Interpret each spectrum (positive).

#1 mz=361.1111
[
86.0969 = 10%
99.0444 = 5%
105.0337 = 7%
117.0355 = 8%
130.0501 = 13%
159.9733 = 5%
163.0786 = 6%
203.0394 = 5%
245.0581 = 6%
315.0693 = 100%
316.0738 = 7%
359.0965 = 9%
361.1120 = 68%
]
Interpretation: Losses from the precursor: C2H6O to 315.0693. Ion formula probably C15H21O10+. The call may need more than this one scan. tR 0.5 min.
Structure candidates for C15H20O10 [M+H]+, most likely first: COc1cc(C(=O)OCC2OC(O)C(O)C(O)C2O)cc(OC)c1O, p=0.28; none of these, p=0.72

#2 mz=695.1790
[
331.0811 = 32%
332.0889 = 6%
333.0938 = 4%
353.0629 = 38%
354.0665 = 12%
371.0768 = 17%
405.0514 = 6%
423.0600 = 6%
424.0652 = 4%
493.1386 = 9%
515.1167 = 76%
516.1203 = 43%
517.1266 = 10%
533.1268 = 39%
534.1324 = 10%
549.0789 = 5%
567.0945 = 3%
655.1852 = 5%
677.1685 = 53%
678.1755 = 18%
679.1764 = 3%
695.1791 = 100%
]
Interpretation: Losses from the precursor: H2O to 677.1685, C6H10O5 to 533.1268, C6H12O6 to 515.1167. Peaks explained: 677.1685 C29H34NaO17+, 515.1167 C23H24NaO12+, 333.0938 C15H18NaO7+. Ion formula probably C29H36NaO18+. tR 2.7 min.

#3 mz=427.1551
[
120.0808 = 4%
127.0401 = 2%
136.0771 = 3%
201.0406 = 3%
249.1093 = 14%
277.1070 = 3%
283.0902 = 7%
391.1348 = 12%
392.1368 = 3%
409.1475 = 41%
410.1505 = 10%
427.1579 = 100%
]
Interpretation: Losses from the precursor: 2 H2O to 391.1348. Main product ions: 409.1475 C18H26NaO9+, 249.1093 C12H18NaO4+. Ion C18H28NaO10+, likely [M+Na]+ of C18H28O10; structure open. tR 3.2 min.

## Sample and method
Source given for the study: food metagenome
MS platform: maXis
Study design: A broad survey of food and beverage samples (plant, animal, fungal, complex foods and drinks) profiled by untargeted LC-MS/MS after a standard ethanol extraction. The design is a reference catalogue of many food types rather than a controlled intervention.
Food category: food_source_plant
Method: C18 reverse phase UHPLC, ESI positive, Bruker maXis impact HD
Material: Beans_dry_cooked_NS_as_to_type_and_as_to_fat_added_in_cooking
Setting: solid material, frozen
Extract: ethanol-water (19:1)
Dataset: GFOP - Food - Beverage - Data set 1
